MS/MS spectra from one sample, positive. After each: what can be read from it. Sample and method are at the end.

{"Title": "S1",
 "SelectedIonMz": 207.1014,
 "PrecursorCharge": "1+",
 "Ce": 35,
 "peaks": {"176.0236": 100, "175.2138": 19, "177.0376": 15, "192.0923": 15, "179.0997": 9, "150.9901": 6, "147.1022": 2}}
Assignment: Best ion formula, uncertain: C12H15O3+. This scan alone may not settle the call. Some main peaks are unassigned, so the spectrum may be mixed. Elutes at 2667 s.

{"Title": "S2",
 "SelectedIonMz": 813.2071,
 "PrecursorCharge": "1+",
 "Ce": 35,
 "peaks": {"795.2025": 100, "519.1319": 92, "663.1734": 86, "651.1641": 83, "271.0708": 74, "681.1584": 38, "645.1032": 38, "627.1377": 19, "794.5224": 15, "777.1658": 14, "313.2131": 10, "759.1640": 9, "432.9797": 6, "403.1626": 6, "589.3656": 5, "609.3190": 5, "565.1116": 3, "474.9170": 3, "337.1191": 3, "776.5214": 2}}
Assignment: Composition C35H41O22+; not identified further. This scan alone may not settle the call. Elutes at 2669 s.

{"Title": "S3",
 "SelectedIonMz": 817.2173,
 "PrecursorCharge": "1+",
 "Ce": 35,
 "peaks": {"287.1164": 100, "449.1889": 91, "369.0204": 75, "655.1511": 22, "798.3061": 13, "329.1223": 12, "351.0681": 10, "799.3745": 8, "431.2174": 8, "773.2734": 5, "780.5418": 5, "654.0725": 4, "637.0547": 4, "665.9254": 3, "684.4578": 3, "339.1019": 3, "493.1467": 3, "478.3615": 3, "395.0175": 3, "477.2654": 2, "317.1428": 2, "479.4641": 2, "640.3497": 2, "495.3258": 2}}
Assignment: Best ion formula, uncertain: C38H41O20+. This scan alone may not settle the call. Elutes at 2689 s.

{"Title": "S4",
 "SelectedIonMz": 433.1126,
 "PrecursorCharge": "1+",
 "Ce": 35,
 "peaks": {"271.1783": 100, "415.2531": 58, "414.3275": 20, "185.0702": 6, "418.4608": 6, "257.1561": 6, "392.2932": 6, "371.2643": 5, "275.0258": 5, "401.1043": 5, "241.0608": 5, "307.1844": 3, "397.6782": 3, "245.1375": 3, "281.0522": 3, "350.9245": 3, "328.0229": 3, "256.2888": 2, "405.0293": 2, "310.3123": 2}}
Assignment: Best ion formula, uncertain: C21H21O10+. This scan alone may not settle the call. Some main peaks are unassigned, so the spectrum may be mixed. Elutes at 2708 s.

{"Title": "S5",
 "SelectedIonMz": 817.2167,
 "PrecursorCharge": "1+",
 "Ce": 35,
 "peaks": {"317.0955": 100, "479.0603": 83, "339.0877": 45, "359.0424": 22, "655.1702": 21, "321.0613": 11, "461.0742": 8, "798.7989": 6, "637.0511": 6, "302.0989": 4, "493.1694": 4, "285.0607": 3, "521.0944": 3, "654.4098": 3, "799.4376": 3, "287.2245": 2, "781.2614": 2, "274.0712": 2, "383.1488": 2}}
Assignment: Best ion formula, uncertain: C38H41O20+. This scan alone may not settle the call. Elutes at 2715 s.

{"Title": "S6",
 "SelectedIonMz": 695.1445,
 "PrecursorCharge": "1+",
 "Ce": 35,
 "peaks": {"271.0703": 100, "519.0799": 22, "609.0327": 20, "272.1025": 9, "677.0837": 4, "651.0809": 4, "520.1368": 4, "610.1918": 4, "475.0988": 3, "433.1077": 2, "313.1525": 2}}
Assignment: Best ion formula, uncertain: C30H31O19+. This scan alone may not settle the call. Some main peaks are unassigned, so the spectrum may be mixed. Elutes at 2718 s.

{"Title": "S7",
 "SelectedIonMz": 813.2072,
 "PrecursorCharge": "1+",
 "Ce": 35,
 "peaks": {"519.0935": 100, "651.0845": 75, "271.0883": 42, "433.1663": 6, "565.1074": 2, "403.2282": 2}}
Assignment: Composition C35H41O22+; not identified further. This scan alone may not settle the call. Elutes at 2723 s.

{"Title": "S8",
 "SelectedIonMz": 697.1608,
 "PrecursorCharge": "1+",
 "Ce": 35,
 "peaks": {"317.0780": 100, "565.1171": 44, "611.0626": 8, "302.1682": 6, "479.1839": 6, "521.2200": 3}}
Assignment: Neutral losses: C5H8O4 to 565.1171. Tentative formulas, best first: C22H39N2O19P2+, score 0.16. Elutes at 2734 s.

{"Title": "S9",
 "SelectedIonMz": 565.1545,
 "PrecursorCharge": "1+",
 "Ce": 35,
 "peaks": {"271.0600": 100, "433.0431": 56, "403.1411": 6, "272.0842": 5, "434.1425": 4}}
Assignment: Best ion formula, uncertain: C26H29O14+. Elutes at 2744 s.
Structure candidates, most likely first: Apiin, O=c1cc(-c2ccc(O)cc2)oc2cc(OC3OC(CO)C(O)C(O)C3OC3OCC(O)(CO)C3O)cc(O)c12 as [M+H]+, p=0.26; Pelargonidin 3-lathyroside, OCC1OC(Oc2cc3c(O)cc(O)cc3[o+]c2-c2ccc(O)cc2)C(OC2OCC(O)C(O)C2O)C(O)C1O as [M]+, p=0.04; something else, p=0.70

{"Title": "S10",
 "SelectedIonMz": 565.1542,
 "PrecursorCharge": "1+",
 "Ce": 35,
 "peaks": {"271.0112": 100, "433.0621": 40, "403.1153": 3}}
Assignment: Composition C26H29O14+; not identified further. This scan alone may not settle the call. Elutes at 2752 s.

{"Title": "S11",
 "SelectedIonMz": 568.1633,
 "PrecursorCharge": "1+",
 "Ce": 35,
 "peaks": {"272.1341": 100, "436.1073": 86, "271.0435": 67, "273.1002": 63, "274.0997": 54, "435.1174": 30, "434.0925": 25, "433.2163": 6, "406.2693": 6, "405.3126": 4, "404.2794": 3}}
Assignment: Tentative formulas, best first: C23H31NNaO14+, score 0.50. Elutes at 2753 s.

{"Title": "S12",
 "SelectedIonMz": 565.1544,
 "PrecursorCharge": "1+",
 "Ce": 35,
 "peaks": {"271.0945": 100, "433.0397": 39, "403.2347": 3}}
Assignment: Composition C26H29O14+; not identified further. This scan alone may not settle the call. Elutes at 2754 s.

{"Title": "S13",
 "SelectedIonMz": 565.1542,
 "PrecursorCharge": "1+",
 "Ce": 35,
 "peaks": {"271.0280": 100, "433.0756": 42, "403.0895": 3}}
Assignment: Composition C26H29O14+; not identified further. This scan alone may not settle the call. Elutes at 2756 s.

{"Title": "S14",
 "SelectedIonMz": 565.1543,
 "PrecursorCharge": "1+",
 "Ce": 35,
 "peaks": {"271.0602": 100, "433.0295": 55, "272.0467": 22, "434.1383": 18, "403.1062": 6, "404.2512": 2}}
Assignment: Best ion formula, uncertain: C26H29O14+. Elutes at 2768 s.
Structure candidates for C26H28O14 [M+H]+, most likely first: Apiin, O=c1cc(-c2ccc(O)cc2)oc2cc(OC3OC(CO)C(O)C(O)C3OC3OCC(O)(CO)C3O)cc(O)c12, p=0.28; something else, p=0.72

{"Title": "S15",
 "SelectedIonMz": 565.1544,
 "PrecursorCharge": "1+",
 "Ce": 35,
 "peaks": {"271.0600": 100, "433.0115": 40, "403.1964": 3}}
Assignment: Best ion formula, uncertain: C26H29O14+. Elutes at 2777 s.
Structure candidates, most likely first: Apiin, O=c1cc(-c2ccc(O)cc2)oc2cc(OC3OC(CO)C(O)C(O)C3OC3OCC(O)(CO)C3O)cc(O)c12 as [M+H]+, p=0.26; Pelargonidin 3-lathyroside, OCC1OC(Oc2cc3c(O)cc(O)cc3[o+]c2-c2ccc(O)cc2)C(OC2OCC(O)C(O)C2O)C(O)C1O as [M]+, p=0.05; something else, p=0.69

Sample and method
Listed for the study as a whole: Petroselinum crispum, blank sample
Mass spectrometer: LTQ-FT (Thermo Fisher Scientific)
Run details: cultivar: Paramount; organism: Petroselinum crispum; tissue: shoot; treatment: greenhouse grown
Dataset: LC-MS analysis of parsley
Repository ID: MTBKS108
